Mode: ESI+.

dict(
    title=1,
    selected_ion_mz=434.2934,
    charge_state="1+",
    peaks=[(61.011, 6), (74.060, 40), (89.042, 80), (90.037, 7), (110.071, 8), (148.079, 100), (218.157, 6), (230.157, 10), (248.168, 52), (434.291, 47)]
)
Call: Ion formula probably C22H44NO5S+. Confidence 0.82. RT 4.3 min.
Fragment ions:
- 434.291 = precursor
- 248.168 = C12H26NO2S+
- 230.157 = C12H24NOS+
- 218.157 = C11H24NOS+
- 148.079 = C6H14NOS+
- 90.037 = C3H8NS+
- 89.042 = C4H9S+
- 74.060 = C3H8NO+
- 61.011 = C2H5S+

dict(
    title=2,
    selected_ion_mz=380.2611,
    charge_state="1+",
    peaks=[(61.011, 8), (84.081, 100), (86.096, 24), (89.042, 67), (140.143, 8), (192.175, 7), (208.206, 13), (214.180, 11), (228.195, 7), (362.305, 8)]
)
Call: Fragments with one fitting formula: 140.143 C9H18N+, 86.096 C5H12N+, 84.081 C5H10N+. Possible markers: 86.096 (leucine or isoleucine immonium), 84.081 (lysine or pipecolate immonium). Candidate ion formulas, none certain: C22H38NO2S+ (82% of fragment height). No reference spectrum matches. RT 4.8 min.

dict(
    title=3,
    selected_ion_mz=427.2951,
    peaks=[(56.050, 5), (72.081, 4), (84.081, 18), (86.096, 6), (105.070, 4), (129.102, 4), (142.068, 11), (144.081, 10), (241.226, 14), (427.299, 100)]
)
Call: Fragments with one fitting formula: 144.081 C10H10N+, 129.102 C6H13N2O+, 105.070 C8H9+, 86.096 C5H12N+, 84.081 C5H10N+, 72.081 C4H10N+. Possible markers: 86.096 (leucine or isoleucine immonium), 84.081 (lysine or pipecolate immonium). No formula scored well. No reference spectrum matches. RT 4.6 min.

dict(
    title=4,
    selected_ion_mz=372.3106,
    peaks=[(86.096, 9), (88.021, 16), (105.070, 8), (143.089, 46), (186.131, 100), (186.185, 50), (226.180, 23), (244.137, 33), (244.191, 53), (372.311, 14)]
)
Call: Ion formula probably C21H42NO4+. Much of the strong signal is not assigned to this ion. RT 4.7 min.

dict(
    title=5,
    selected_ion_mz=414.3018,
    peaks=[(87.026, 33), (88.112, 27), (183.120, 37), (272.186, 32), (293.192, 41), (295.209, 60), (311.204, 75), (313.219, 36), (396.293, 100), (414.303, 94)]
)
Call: Fragments with one fitting formula: 88.112 C5H14N+. No formula scored well. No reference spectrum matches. RT 4.8 min.

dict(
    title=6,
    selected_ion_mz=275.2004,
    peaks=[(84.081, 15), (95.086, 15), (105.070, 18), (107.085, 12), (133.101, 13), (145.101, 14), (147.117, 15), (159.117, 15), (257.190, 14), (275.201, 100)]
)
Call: Losses from the precursor: H2O to 257.190. Fragments with one fitting formula: 159.117 C12H15+, 147.117 C11H15+, 145.101 C11H13+, 133.101 C10H13+, 107.085 C8H11+, 105.070 C8H9+, 95.086 C7H11+, 84.081 C5H10N+. Possible markers: 84.081 (lysine or pipecolate immonium). No formula scored well. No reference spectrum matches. RT 4.5 min.

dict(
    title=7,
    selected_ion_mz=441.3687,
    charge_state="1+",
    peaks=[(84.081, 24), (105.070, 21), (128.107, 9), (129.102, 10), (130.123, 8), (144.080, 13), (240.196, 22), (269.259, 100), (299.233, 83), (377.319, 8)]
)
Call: Likely formula C25H48N2O4 ([M+H]+, ion C25H49N2O4+). Likely class: Carboxylic acids and derivatives. This scan alone may not settle the call. Confidence 0.79. RT 4.8 min.
Fragment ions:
- 299.233 = C16H31N2O3+
- 269.259 = C16H33N2O+
- 240.196 = C14H26NO2+
- 130.123 = C7H16NO+
- 129.102 = C6H13N2O+
- 128.107 = C7H14NO+
- 105.070 = C8H9+
- 84.081 = C5H10N+

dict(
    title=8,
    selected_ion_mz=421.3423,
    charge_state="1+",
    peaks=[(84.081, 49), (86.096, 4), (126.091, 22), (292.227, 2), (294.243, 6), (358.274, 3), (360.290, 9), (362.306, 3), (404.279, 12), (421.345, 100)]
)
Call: Candidate ion formulas, none certain: C25H45N2O3+ (82% of fragment height). The first would be C25H44N2O3 as [M+H]+. If C25H45N2O3+: fragments: 362.306 C23H40NO2+, 360.290 C23H38NO2+, 358.274 C23H36NO2+, 294.243 C18H32NO2+, 292.227 C18H30NO2+, 126.091 C7H12NO+, 86.096 C5H12N+, 84.081 C5H10N+. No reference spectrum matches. RT 4.7 min.

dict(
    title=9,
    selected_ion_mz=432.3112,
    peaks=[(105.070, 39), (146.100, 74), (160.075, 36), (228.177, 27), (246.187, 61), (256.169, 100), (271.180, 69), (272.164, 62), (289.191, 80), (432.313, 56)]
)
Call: Ion formula probably C26H42NO4+. Confidence 0.80. RT 4.8 min.
Fragment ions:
- 432.313 = precursor
- 272.164 = C17H22NO2+
- 256.169 = C17H22NO+
- 160.075 = C10H10NO+
- 105.070 = C8H9+

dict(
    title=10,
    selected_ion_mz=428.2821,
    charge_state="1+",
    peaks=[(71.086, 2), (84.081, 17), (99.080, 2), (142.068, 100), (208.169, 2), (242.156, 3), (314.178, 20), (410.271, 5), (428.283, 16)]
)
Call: Candidate ion formulas, none certain: C23H42NO4S+ (100% of fragment height). The first would be C23H41NO4S as [M+H]+. If C23H42NO4S+: fragment formulas: 410.271 C23H40NO3S+, 314.178 C16H28NO3S+, 142.068 C7H12NS+, 84.081 C5H10N+. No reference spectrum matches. RT 4.4 min.

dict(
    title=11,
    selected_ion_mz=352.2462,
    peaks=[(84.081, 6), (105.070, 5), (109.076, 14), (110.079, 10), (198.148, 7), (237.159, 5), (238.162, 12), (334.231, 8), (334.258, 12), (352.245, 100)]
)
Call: Ion formula C18H35NNaO4+; adduct and structure open. This ion alone may not settle the call. RT 4.3 min.

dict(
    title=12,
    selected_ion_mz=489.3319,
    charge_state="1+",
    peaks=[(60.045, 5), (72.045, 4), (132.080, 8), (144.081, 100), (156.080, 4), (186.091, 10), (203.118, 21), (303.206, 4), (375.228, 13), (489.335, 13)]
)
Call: Likely formula C28H44N2O5 ([M+H]+, ion C28H45N2O5+). Confidence 0.72. RT 4.9 min.
Fragment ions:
- 489.335 = precursor
- 375.228 = C21H31N2O4+
- 303.206 = C18H27N2O2+
- 203.118 = C12H15N2O+
- 186.091 = C12H12NO+
- 144.081 = C10H10N+
- 132.080 = C9H10N+
- 72.045 = C3H6NO+
- 60.045 = C2H6NO+

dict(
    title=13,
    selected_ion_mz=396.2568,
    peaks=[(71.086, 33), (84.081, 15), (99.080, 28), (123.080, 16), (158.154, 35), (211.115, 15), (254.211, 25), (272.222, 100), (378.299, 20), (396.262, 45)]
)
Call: Candidate ion formulas, none certain: C22H38NO3S+ (94% of fragment height). The first would be C22H37NO3S as [M+H]+. If C22H38NO3S+: peaks explained: 272.222 C15H30NO3+, 254.211 C15H28NO2+, 211.115 C12H19OS+, 158.154 C9H20NO+, 123.080 C8H11O+, 99.080 C6H11O+, 84.081 C5H10N+, 71.086 C5H11+. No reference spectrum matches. RT 4.8 min.

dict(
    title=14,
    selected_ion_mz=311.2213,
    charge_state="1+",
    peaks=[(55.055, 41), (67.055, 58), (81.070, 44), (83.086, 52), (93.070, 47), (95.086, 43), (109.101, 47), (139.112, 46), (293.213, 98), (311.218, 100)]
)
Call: Fragments with one fitting formula: 139.112 C9H15O+, 109.101 C8H13+, 95.086 C7H11+, 93.070 C7H9+, 83.086 C6H11+, 81.070 C6H9+, 67.055 C5H7+, 55.055 C4H7+. No formula scored well. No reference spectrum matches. RT 4.6 min.

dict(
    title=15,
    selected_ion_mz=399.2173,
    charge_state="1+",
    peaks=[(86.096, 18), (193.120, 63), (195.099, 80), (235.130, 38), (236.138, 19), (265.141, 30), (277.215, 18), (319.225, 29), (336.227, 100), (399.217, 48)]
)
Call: Fragments with one fitting formula: 86.096 C5H12N+. Possible markers: 86.096 (leucine or isoleucine immonium). No formula scored well. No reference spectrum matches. RT 4.3 min.

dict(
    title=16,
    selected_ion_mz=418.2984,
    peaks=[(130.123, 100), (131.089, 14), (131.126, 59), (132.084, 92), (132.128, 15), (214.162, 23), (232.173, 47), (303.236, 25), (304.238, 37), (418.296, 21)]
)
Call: Ion formula probably C22H44NO4S+. Confidence 0.73. RT 4.6 min.
Fragment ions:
- 418.296 = precursor
- 303.236 = C17H35O2S+
- 232.173 = C12H26NOS+
- 214.162 = C12H24NS+
- 132.084 = C6H14NS+
- 131.089 = C7H15S+
- 130.123 = C7H16NO+

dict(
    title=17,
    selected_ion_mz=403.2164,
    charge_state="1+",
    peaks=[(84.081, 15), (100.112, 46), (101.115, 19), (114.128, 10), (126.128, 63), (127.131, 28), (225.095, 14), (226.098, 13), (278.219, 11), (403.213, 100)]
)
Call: Fragments with one fitting formula: 126.128 C8H16N+, 114.128 C7H16N+, 100.112 C6H14N+, 84.081 C5H10N+. Possible markers: 84.081 (lysine or pipecolate immonium). No formula scored well. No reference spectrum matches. RT 4.8 min.

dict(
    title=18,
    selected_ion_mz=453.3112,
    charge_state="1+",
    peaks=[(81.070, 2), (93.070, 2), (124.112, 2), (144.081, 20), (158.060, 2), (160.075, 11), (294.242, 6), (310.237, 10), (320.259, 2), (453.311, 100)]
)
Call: Likely formula C28H40N2O3 ([M+H]+, ion C28H41N2O3+). Confidence 0.82. RT 4.8 min.
Fragment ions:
- 453.311 = precursor
- 320.259 = C20H34NO2+
- 310.237 = C18H32NO3+
- 294.242 = C18H32NO2+
- 160.075 = C10H10NO+
- 158.060 = C10H8NO+
- 144.081 = C10H10N+
- 124.112 = C8H14N+
- 93.070 = C7H9+
- 81.070 = C6H9+

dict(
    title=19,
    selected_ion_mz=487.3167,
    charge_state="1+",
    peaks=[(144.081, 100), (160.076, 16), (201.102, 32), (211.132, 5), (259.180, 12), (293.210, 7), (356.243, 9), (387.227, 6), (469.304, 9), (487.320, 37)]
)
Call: Likely formula C28H42N2O5 ([M+H]+, ion C28H43N2O5+). Confidence 0.82. RT 4.5 min.
Fragment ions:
- 487.320 = precursor
- 387.227 = C22H31N2O4+
- 356.243 = C19H34NO5+
- 293.210 = C18H29O3+
- 259.180 = C16H23N2O+
- 211.132 = C12H19O3+
- 201.102 = C12H13N2O+
- 160.076 = C10H10NO+
- 144.081 = C10H10N+

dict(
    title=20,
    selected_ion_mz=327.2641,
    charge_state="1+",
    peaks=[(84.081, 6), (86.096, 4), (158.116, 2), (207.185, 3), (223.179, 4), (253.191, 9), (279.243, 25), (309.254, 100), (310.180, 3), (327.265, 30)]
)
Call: Likely formula C18H34N2O3 ([M+H]+, ion C18H35N2O3+). Confidence 0.78. RT 4.3 min.
Fragment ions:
- 327.265 = precursor
- 309.254 = C18H33N2O2+
- 279.243 = C17H31N2O+
- 253.191 = C14H25N2O2+
- 84.081 = C5H10N+

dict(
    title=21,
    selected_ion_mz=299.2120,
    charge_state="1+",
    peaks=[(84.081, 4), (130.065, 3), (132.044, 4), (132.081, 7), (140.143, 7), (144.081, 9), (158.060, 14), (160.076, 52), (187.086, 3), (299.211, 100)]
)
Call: Likely formula C19H26N2O ([M+H]+, ion C19H27N2O+). Confidence 0.76. RT 4.3 min.
Fragment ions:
- 299.211 = precursor
- 187.086 = C11H11N2O+
- 160.076 = C10H10NO+
- 158.060 = C10H8NO+
- 144.081 = C10H10N+
- 140.143 = C9H18N+
- 132.081 = C9H10N+
- 132.044 = C8H6NO+
- 130.065 = C9H8N+
- 84.081 = C5H10N+

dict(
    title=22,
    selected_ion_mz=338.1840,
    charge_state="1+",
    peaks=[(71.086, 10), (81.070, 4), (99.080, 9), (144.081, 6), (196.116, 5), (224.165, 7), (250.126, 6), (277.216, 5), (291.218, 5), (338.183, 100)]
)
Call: Ion formula probably C18H25N3NaO2+. Confidence 0.66. RT 4.2 min.
Fragment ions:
- 338.183 = precursor
- 224.165 = C13H22NO2+
- 144.081 = C10H10N+
- 99.080 = C6H11O+
- 81.070 = C6H9+
- 71.086 = C5H11+

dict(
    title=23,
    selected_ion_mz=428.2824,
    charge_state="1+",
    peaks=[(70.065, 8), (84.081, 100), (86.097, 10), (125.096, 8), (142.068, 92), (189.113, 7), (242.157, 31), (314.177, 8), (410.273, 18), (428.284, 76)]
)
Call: Losses from the precursor: H2O to 410.273. Candidate ion formulas, none certain: C23H42NO4S+ (89% of fragment height). The first would be C23H41NO4S as [M+H]+. If C23H42NO4S+: fragment formulas: 410.273 C23H40NO3S+, 314.177 C16H28NO3S+, 242.157 C13H24NOS+, 189.113 C9H17O4+, 142.068 C7H12NS+, 125.096 C8H13O+, 86.097 C5H12N+, 84.081 C5H10N+, 70.065 C4H8N+. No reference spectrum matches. RT 4.8 min.

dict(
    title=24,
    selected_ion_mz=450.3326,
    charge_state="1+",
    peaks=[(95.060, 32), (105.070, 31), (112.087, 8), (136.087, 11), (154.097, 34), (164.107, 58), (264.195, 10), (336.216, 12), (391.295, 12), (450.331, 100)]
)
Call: Ion formula probably C25H44N3O4+. Confidence 0.86. RT 4.9 min.
Fragment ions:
- 450.331 = precursor
- 391.295 = C23H39N2O3+
- 336.216 = C19H30NO4+
- 264.195 = C16H26NO2+
- 164.107 = C10H14NO+
- 154.097 = C7H12N3O+
- 136.087 = C7H10N3+
- 112.087 = C5H10N3+
- 105.070 = C8H9+
- 95.060 = C5H7N2+

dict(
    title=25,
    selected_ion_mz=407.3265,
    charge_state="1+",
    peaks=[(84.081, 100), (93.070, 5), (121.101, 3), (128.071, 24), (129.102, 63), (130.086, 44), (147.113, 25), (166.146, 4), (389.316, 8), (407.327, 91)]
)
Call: Likely formula C24H42N2O3 ([M+H]+, ion C24H43N2O3+). Confidence 0.96. RT 4.8 min.
Fragment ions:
- 407.327 = precursor
- 389.316 = C24H41N2O2+
- 147.113 = C6H15N2O2+
- 130.086 = C6H12NO2+
- 129.102 = C6H13N2O+
- 128.071 = C6H10NO2+
- 93.070 = C7H9+
- 84.081 = C5H10N+

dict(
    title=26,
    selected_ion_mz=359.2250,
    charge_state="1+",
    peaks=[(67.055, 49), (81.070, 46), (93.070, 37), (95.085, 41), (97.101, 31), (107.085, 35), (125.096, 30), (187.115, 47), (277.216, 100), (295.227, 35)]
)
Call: Candidate ion formulas, none certain: C19H35O4S+ (100% of fragment height). The first would be C19H34O4S as [M+H]+. If C19H35O4S+: fragment formulas: 295.227 C18H31O3+, 277.216 C18H29O2+, 187.115 C10H19OS+, 125.096 C8H13O+, 107.085 C8H11+, 97.101 C7H13+, 95.085 C7H11+, 93.070 C7H9+, 81.070 C6H9+, 67.055 C5H7+. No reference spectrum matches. RT 4.3 min.

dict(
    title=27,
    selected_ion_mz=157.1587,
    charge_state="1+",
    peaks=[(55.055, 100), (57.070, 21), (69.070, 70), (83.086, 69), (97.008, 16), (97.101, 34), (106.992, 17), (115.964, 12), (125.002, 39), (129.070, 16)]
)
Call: Likely formula C10H20O ([M+H]+, ion C10H21O+). Confidence 0.89. RT 4.3 min.
Fragment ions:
- 97.101 = C7H13+
- 83.086 = C6H11+
- 69.070 = C5H9+
- 57.070 = C4H9+
- 55.055 = C4H7+

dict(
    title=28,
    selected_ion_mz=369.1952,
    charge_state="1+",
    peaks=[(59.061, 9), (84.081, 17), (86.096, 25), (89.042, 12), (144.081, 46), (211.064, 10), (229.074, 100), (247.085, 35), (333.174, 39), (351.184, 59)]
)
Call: Likely metal adduct ion. Confidence 0.60. RT 4.5 min.

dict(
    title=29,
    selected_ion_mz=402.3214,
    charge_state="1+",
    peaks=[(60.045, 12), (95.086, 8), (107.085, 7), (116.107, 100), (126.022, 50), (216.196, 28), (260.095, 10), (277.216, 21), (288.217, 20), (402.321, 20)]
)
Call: Fragments with one fitting formula: 116.107 C6H14NO+, 107.085 C8H11+, 95.086 C7H11+, 60.045 C2H6NO+. No formula scored well. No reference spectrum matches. RT 4.5 min.

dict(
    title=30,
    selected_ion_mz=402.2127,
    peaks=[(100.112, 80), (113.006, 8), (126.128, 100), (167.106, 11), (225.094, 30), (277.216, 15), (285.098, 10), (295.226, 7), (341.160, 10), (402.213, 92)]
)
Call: Candidate ion formulas, none certain: C20H36NO3S2+ (100% of fragment height). The first would be C20H35NO3S2 as [M+H]+. If C20H36NO3S2+: main product ions: 341.160 C18H29O2S2+, 295.226 C18H31O3+, 285.098 C14H21O2S2+, 277.216 C18H29O2+, 225.094 C12H17O2S+, 167.106 C10H15O2+, 126.128 C8H16N+, 113.006 C5H5OS+, 100.112 C6H14N+. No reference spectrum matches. RT 4.8 min.

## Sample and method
Source given for the study: environmental samples
Instrument: Q Exactive
Study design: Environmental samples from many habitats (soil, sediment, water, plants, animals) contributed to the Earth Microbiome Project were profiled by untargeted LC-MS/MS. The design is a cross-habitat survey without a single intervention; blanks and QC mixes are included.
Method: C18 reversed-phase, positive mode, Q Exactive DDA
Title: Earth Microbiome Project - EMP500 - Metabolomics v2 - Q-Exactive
